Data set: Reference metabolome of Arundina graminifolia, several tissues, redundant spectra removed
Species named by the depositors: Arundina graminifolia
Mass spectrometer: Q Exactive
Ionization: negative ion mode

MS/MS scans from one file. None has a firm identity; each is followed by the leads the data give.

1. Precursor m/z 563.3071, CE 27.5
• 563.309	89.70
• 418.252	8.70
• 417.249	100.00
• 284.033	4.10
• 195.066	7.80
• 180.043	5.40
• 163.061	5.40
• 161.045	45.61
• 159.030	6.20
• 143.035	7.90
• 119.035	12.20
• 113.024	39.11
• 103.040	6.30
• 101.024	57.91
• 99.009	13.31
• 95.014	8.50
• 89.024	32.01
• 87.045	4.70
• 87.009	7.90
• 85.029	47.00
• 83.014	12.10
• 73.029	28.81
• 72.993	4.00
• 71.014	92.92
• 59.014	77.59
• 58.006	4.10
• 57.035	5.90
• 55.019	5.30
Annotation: Likely formula C27H48O12 ([M-H]-, ion C27H47O12-).
Annotated peaks: 563.309 = precursor; 195.066 = C10H11O4-; 163.061 = C6H11O5-; 161.045 = C6H9O5-; 159.030 = C6H7O5-; 143.035 = C6H7O4-; 119.035 = C4H7O4-; 113.024 = C5H5O3-; 103.040 = C4H7O3-; 101.024 = C4H5O3-; 99.009 = C4H3O3-; 95.014 = C5H3O2-; 89.024 = C3H5O3-; 87.045 = C4H7O2-; 87.009 = C3H3O3-; 85.029 = C4H5O2-; 83.014 = C4H3O2-; 73.029 = C3H5O2-; 72.993 = C2HO3-; 71.014 = C3H3O2-; 59.014 = C2H3O2-; 57.035 = C3H5O-; 55.019 = C3H3O-

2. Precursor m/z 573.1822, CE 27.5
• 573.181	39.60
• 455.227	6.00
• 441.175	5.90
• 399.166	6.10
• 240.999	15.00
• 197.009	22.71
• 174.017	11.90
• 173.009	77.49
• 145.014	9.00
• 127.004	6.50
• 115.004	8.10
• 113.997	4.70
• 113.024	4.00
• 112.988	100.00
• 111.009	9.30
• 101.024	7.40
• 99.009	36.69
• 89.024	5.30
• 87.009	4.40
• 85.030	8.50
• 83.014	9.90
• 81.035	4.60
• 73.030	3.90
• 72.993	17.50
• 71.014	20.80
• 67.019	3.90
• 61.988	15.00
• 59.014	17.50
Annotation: Ion formula probably C25H33O15-.
Annotated peaks: 573.181 = precursor; 240.999 = C9H5O8-; 197.009 = C8H5O6-; 174.017 = C6H6O6-•; 173.009 = C6H5O6-; 145.014 = C5H5O5-; 127.004 = C5H3O4-; 115.004 = C4H3O4-; 113.024 = C5H5O3-; 112.988 = C4HO4-; 111.009 = C5H3O3-; 101.024 = C4H5O3-; 99.009 = C4H3O3-; 89.024 = C3H5O3-; 87.009 = C3H3O3-; 85.030 = C4H5O2-; 83.014 = C4H3O2-; 81.035 = C5H5O-; 72.993 = C2HO3-; 71.014 = C3H3O2-; 59.014 = C2H3O2-

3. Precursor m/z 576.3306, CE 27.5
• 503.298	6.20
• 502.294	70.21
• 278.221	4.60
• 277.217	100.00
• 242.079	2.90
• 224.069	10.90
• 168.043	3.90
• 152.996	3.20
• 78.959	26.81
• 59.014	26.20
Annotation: Likely formula C26H48NO7P ([M+CH3COO]-, ion C28H51NO9P-). Likely class: Glycerophospholipids.
Annotated peaks: 502.294 = C25H45NO7P- (C3H6O2 lost); 277.217 = C18H29O2-; 224.069 = C7H15NO5P-; 78.959 = O3P-; 59.014 = C2H3O2-

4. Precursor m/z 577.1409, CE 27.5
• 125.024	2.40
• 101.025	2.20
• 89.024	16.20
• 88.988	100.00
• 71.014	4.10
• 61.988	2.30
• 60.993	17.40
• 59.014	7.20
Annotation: Formula candidates: C36H21N2O6- (83% of fragment height). By mass alone: 89.024 C3H5O3-, 59.014 C2H3O2-. Commonly read as 89.024 (lactate), though other structures fit.

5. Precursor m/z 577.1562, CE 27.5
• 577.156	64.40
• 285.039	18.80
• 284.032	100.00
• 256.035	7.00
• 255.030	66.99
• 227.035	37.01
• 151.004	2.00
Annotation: Tentatively CC1OC(OC2C(Oc3c(-c4ccc(O)cc4)oc4cc(O)cc(O)c4c3=O)OC(C)C(O)C2O)C(O)C(O)C1O or a related isomer (C27H30O14, [M-H]-). Likely class: Flavonoids.
Possible structures for C27H30O14 [M-H]- (probability): 0.18 CC1OC(OC2C(Oc3c(-c4ccc(O)cc4)oc4cc(O)cc(O)c4c3=O)OC(C)C(O)C2O)C(O)C(O)C1O; 0.82 not listed
Annotated peaks: 577.156 = precursor; 284.032 = C15H8O6-•; 227.035 = C13H7O4-

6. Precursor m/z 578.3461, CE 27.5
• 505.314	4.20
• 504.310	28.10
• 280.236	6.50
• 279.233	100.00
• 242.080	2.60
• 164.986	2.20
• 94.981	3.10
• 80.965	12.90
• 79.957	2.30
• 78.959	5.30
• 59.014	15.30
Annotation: Likely the lipid LPC 18:2 (C26H50NO7P, [M+CH3COO]-).
Annotated peaks: 504.310 = C25H47NO7P- (C3H6O2 lost); 279.233 = C18H31O2-; 78.959 = O3P-; 59.014 = C2H3O2-

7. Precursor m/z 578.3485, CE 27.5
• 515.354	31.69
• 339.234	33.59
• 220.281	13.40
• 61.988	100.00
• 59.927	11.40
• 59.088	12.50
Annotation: Formula candidates: C35H48NO6- (67% of fragment height).

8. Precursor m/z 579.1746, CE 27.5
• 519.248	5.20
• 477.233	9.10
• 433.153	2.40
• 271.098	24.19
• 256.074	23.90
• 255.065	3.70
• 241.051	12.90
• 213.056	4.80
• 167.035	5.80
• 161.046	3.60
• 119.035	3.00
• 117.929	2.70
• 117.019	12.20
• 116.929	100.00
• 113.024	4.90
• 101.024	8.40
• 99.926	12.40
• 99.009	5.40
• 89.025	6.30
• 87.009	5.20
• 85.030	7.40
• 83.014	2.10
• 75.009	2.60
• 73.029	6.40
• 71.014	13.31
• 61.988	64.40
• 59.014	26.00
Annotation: By mass alone: 117.019 C4H5O4-, 101.024 C4H5O3-, 99.009 C4H3O3-, 89.025 C3H5O3-, 87.009 C3H3O3-, 85.030 C4H5O2-, 73.029 C3H5O2-, 71.014 C3H3O2-, 59.014 C2H3O2-.
